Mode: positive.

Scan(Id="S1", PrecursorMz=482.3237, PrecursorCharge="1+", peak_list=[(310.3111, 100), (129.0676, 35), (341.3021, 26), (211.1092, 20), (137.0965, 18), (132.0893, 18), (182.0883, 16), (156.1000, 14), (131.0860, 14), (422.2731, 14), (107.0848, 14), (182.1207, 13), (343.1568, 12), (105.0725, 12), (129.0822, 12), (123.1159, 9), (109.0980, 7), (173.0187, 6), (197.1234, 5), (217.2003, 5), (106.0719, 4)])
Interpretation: Neutral losses: C2H8NO4P to 341.3021. Small ions: 137.0965 C9H13O+, 131.0860 C10H11+. No formula scored well. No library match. Observed at 13.3 min.

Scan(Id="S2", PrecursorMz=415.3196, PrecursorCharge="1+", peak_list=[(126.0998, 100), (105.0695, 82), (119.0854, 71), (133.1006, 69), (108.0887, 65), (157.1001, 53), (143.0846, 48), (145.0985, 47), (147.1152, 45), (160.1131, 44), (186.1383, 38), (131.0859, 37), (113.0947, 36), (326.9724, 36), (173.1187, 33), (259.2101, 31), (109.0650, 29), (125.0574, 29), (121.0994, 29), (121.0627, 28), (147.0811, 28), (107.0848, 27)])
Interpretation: The ion is C27H43O3+. (p = 0.92). Observed at 13.4 min.
Peak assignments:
  157.1001: C12H13+
  147.1152: C11H15+
  147.0811: C10H11O+
  143.0846: C11H11+
  133.1006: C10H13+
  131.0859: C10H11+
  121.0994: C9H13+
  119.0854: C9H11+
  113.0947: C7H13O+
  109.0650: C7H9O+
  107.0848: C8H11+
  105.0695: C8H9+
Possible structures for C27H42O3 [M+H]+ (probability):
  diosgenin, CC1CCC2(OC1)OC1CC3C4CC=C5CC(O)CCC5(C)C4CCC3(C)C1C2C 0.16
  other 0.84

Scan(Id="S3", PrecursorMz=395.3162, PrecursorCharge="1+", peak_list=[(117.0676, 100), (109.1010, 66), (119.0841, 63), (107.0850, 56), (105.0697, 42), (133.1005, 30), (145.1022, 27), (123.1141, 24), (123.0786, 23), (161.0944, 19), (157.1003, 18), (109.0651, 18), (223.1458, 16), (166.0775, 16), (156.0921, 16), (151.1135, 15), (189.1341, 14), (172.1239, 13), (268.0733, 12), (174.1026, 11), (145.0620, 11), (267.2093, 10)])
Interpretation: Ion C24H43O4+, likely [M+H]+ of C24H42O4; structure open. A better scan would help confirm this. (p = 0.77). Observed at 13.6 min.
Peak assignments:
  161.0944: C11H13O+
  157.1003: C12H13+
  133.1005: C10H13+
  123.0786: C8H11O+
  119.0841: C9H11+
  109.1010: C8H13+
  109.0651: C7H9O+
  107.0850: C8H11+
  105.0697: C8H9+

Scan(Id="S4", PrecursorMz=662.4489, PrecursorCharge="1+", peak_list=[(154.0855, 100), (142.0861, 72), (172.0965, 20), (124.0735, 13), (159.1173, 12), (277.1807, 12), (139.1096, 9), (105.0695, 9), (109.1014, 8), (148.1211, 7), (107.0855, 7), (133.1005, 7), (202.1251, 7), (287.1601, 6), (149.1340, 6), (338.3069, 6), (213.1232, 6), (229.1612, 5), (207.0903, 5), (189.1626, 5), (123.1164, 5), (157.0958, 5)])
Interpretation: Small ions: 159.1173 C12H15+, 133.1005 C10H13+, 123.1164 C9H15+, 109.1014 C8H13+, 107.0855 C8H11+, 105.0695 C8H9+. No formula scored well. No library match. Observed at 13.5 min.

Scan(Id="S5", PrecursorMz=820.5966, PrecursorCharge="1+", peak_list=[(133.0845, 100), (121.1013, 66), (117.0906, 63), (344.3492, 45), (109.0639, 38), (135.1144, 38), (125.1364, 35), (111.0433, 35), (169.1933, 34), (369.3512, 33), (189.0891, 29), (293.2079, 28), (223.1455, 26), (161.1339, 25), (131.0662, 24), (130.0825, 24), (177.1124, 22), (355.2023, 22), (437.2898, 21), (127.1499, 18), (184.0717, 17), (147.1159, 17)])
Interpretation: Small ions: 169.1933 C12H25+, 121.1013 C9H13+. No formula scored well. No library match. Observed at 13.1 min.

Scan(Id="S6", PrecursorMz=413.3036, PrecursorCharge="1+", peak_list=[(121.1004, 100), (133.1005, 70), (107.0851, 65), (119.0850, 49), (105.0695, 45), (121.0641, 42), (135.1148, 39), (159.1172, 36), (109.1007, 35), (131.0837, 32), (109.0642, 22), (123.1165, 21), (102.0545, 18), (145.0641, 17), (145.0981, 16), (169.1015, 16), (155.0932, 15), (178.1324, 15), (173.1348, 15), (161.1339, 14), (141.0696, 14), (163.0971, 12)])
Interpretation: Tentative composition C27H41O3+. (p = 0.66). Observed at 13.4 min.
Peak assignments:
  169.1015: C13H13+
  159.1172: C12H15+
  145.0641: C10H9O+
  141.0696: C11H9+
  133.1005: C10H13+
  131.0837: C10H11+
  123.1165: C9H15+
  121.1004: C9H13+
  121.0641: C8H9O+
  119.0850: C9H11+
  109.1007: C8H13+
  109.0642: C7H9O+
  107.0851: C8H11+
  105.0695: C8H9+
Possible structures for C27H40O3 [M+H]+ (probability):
  Calcipotriol, C=C1C(=CC=C2CCCC3(C)C2CCC3C(C)C=CC(O)C2CC2)CC(O)CC1O 0.30
  other 0.70

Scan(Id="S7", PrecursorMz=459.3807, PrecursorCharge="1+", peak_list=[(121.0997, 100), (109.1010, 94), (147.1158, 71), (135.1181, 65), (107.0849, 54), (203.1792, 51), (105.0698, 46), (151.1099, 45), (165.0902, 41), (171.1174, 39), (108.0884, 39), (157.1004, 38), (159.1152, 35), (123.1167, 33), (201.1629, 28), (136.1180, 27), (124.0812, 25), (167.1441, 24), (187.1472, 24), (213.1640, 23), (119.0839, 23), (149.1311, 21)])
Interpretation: Tentative composition C30H51O3+. (p = 0.81). Observed at 13.2 min.
Peak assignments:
  213.1640: C16H21+
  203.1792: C15H23+
  201.1629: C15H21+
  187.1472: C14H19+
  171.1174: C13H15+
  165.0902: C10H13O2+
  159.1152: C12H15+
  157.1004: C12H13+
  151.1099: C10H15O+
  149.1311: C11H17+
  147.1158: C11H15+
  123.1167: C9H15+
  121.0997: C9H13+
  119.0839: C9H11+
  109.1010: C8H13+
  107.0849: C8H11+
  105.0698: C8H9+

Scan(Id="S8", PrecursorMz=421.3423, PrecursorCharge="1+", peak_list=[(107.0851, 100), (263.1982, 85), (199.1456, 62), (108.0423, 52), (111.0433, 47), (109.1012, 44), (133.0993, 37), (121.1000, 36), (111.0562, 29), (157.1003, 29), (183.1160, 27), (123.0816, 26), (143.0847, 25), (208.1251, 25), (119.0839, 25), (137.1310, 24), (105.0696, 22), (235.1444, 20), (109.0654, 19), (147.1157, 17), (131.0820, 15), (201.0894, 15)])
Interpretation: Small ions: 111.0562 C5H7N2O+, 109.1012 C8H13+, 109.0654 C7H9O+, 107.0851 C8H11+, 105.0696 C8H9+. No formula scored well. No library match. Observed at 13.0 min.

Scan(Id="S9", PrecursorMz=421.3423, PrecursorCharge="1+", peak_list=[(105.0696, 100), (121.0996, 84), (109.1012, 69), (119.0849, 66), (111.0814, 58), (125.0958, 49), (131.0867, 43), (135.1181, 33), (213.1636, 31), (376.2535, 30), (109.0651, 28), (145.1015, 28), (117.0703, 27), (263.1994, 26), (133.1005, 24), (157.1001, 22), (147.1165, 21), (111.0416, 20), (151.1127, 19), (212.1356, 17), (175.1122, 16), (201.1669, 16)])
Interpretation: Small ions: 147.1165 C11H15+, 145.1015 C11H13+, 133.1005 C10H13+, 119.0849 C9H11+, 117.0703 C9H9+, 111.0814 C7H11O+, 109.1012 C8H13+, 105.0696 C8H9+. Tentative formulas, best first: C25H45N2O3+ (score 0.43, explains 75%). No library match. Observed at 13.0 min.

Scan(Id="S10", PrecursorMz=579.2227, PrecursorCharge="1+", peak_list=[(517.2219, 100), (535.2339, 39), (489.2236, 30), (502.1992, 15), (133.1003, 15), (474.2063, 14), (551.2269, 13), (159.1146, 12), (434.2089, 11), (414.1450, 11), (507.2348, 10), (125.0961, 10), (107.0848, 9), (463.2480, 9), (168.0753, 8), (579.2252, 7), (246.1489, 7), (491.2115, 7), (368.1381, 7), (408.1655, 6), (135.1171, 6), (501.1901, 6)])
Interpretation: Tentative composition C33H31N4O6+. (p = 0.66). Observed at 13.7 min.
Peak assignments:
  579.2252: precursor
  551.2269: C32H31N4O5+ (CO lost)
  535.2339: C32H31N4O4+ (CO2 lost)
  517.2219: C32H29N4O3+ (CH2O3 lost)
  507.2348: C31H31N4O3+ (C2O3 lost)
  501.1901: C31H25N4O3+ (C2H6O3 lost)
  474.2063: C32H28NO3+
  463.2480: C30H31N4O+
  368.1381: C23H18N3O2+
  246.1489: C15H20NO2+
  168.0753: C7H10N3O2+
  135.1171: C10H15+
  133.1003: C10H13+
  125.0961: C8H13O+
  107.0848: C8H11+

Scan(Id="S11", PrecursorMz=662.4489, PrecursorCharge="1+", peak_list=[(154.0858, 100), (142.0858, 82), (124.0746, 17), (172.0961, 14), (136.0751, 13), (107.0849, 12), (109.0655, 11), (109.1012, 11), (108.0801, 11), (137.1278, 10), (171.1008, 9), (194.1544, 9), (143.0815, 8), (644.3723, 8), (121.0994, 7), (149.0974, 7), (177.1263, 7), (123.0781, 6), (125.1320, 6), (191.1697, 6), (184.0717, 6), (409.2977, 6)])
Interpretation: Small ions: 125.1320 C9H17+, 109.1012 C8H13+, 109.0655 C7H9O+, 107.0849 C8H11+. No formula scored well. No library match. Observed at 13.5 min.

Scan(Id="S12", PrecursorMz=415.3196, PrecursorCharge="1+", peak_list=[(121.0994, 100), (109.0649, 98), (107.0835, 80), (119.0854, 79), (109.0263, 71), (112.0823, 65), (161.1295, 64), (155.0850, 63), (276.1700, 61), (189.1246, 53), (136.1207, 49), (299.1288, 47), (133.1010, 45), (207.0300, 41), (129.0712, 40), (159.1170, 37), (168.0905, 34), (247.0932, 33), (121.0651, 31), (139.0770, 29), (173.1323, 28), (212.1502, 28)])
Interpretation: Tentative composition C27H43O3+. Some main peaks are unassigned, so the spectrum may be mixed. Observed at 13.4 min.

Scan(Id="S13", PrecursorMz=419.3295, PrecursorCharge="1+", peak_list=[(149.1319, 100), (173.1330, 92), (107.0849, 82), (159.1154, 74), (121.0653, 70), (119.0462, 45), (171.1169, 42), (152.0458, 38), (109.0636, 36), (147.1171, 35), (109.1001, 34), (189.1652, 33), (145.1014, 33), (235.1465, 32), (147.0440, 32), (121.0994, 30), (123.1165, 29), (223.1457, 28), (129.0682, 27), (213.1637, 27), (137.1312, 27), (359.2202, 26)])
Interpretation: Tentative composition C30H43O+. (p = 0.78). Observed at 13.2 min.
Peak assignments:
  235.1465: C18H19+
  223.1457: C17H19+
  213.1637: C16H21+
  173.1330: C13H17+
  171.1169: C13H15+
  159.1154: C12H15+
  149.1319: C11H17+
  147.1171: C11H15+
  145.1014: C11H13+
  137.1312: C10H17+
  129.0682: C10H9+
  123.1165: C9H15+
  121.0994: C9H13+
  121.0653: C8H9O+
  109.1001: C8H13+
  109.0636: C7H9O+
  107.0849: C8H11+

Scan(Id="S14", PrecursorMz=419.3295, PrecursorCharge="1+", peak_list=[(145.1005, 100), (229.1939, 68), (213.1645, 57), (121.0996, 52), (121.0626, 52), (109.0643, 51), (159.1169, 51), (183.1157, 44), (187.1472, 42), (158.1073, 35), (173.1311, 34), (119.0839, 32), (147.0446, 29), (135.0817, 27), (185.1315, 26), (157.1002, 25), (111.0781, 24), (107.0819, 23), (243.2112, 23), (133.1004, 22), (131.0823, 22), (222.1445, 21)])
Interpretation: Tentative composition C30H43O+. A better scan would help confirm this. (p = 0.76). Observed at 13.2 min.
Peak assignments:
  243.2112: C18H27+
  229.1939: C17H25+
  213.1645: C16H21+
  187.1472: C14H19+
  185.1315: C14H17+
  183.1157: C14H15+
  173.1311: C13H17+
  159.1169: C12H15+
  157.1002: C12H13+
  145.1005: C11H13+
  133.1004: C10H13+
  121.0996: C9H13+
  119.0839: C9H11+
  109.0643: C7H9O+

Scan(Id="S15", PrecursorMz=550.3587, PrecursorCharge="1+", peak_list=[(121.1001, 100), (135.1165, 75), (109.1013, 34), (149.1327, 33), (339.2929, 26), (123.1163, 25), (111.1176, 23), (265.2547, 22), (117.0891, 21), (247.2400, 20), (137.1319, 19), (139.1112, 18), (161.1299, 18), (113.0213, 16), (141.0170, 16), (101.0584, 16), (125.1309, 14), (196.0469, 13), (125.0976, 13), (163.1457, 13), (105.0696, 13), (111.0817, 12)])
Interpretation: Small ions: 149.1327 C11H17+, 137.1319 C10H17+, 135.1165 C10H15+, 125.1309 C9H17+, 123.1163 C9H15+, 111.1176 C8H15+, 109.1013 C8H13+, 105.0696 C8H9+. No formula scored well. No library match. Observed at 13.1 min.

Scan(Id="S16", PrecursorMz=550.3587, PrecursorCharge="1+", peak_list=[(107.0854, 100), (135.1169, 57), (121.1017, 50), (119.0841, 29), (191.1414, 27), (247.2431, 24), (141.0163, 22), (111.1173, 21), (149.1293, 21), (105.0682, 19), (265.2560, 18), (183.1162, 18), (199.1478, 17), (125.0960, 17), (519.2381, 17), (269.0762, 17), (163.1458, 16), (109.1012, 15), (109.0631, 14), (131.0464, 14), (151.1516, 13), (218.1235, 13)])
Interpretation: Small ions: 135.1169 C10H15+, 121.1017 C9H13+, 111.1173 C8H15+, 109.1012 C8H13+, 107.0854 C8H11+. No formula scored well. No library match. Observed at 13.1 min.

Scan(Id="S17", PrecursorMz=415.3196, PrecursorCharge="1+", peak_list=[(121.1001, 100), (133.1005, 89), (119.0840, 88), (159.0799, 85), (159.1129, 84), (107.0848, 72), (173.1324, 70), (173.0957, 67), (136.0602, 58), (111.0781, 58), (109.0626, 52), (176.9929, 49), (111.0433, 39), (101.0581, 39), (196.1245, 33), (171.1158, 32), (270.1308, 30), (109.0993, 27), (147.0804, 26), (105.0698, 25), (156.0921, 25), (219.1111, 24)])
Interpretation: Tentative composition C27H43O3+. (p = 0.78). Observed at 13.4 min.
Peak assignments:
  173.1324: C13H17+
  173.0957: C12H13O+
  171.1158: C13H15+
  159.0799: C11H11O+
  147.0804: C10H11O+
  133.1005: C10H13+
  121.1001: C9H13+
  119.0840: C9H11+
  111.0433: C6H7O2+
  109.0993: C8H13+
  107.0848: C8H11+
  105.0698: C8H9+
  101.0581: C5H9O2+

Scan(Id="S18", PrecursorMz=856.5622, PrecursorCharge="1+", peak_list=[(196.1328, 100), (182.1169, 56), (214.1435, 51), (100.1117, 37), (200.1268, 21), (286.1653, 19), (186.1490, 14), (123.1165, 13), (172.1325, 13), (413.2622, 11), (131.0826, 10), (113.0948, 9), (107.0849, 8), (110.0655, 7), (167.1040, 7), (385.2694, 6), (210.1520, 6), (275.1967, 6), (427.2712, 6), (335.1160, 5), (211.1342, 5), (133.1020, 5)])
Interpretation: Tentative composition C43H78N5O12+. (p = 0.57). Observed at 13.5 min.
Peak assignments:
  275.1967: C13H27N2O4+
  214.1435: C11H20NO3+
  200.1268: C10H18NO3+
  196.1328: C11H18NO2+
  186.1490: C10H20NO2+
  182.1169: C10H16NO2+
  172.1325: C9H18NO2+
  133.1020: C10H13+
  123.1165: C9H15+
  113.0948: C7H13O+
  107.0849: C8H11+
  100.1117: C6H14N+
Possible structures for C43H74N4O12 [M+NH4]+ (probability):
  Verticilide A2, CCCCCC1OC(=O)C(C)N(C)C(=O)C(CCCCC)OC(=O)C(C)N(C)C(=O)C(CCCCC)OC(=O)C(C)N(C)C(=O)C(CCCCC)OC(=O)C(C)NC1=O 0.37
  CCCCCCCC1OC(=O)C(C)N(C)C(=O)C(CCCCC)OC(=O)CN(C)C(=O)C(CCCC)OC(=O)C(C)N(C)C(=O)C(CCCCC)OC(=O)CN(C)C1=O 0.07
  other 0.56

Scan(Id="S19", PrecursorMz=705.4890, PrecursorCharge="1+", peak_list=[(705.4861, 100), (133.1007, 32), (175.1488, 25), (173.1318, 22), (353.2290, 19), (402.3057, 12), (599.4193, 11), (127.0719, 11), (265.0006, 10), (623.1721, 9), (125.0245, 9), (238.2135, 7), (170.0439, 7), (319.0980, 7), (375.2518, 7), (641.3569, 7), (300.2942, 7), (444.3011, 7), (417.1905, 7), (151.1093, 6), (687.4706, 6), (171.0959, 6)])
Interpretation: Small ions: 133.1007 C10H13+. No formula scored well. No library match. Observed at 13.0 min.

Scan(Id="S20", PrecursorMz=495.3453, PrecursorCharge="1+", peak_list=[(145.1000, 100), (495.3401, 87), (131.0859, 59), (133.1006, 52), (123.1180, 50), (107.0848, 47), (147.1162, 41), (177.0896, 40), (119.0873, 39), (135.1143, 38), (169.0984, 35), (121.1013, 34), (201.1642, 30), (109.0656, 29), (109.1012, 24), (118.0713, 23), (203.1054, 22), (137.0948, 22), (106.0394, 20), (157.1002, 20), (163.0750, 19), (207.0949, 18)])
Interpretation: Small ions: 147.1162 C11H15+, 133.1006 C10H13+, 131.0859 C10H11+, 121.1013 C9H13+, 109.1012 C8H13+, 109.0656 C7H9O+. No formula scored well. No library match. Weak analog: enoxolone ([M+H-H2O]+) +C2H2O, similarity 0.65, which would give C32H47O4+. Observed at 13.7 min.

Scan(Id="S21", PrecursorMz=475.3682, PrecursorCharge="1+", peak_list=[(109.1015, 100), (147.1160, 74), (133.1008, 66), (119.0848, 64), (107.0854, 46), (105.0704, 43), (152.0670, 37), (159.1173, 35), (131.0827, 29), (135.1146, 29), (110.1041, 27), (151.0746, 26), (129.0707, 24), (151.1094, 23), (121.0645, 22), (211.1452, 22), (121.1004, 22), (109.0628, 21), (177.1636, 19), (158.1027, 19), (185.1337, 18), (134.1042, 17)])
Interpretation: Small ions: 159.1173 C12H15+, 133.1008 C10H13+, 109.1015 C8H13+, 107.0854 C8H11+, 105.0704 C8H9+. No formula scored well. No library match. Observed at 13.3 min.

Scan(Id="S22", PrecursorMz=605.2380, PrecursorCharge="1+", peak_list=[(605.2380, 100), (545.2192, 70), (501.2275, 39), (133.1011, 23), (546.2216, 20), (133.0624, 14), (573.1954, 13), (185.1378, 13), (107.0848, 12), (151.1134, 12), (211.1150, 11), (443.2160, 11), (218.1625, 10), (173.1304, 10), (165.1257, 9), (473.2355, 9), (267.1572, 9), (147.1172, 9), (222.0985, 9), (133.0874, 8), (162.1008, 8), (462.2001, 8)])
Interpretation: Small ions: 147.1172 C11H15+, 133.1011 C10H13+. No formula scored well. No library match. Observed at 13.3 min.

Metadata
Source: Oldenlandia diffusa
Instrument: 6545 Q-TOF LC/MS
Preparation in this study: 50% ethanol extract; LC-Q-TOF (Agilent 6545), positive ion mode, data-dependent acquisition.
Extract: 50% ethanol
Material: herbal medicine (traditional Chinese medicine) extract
Study: TCM BHSSC 50% EtOH extract Positive ion data
Repository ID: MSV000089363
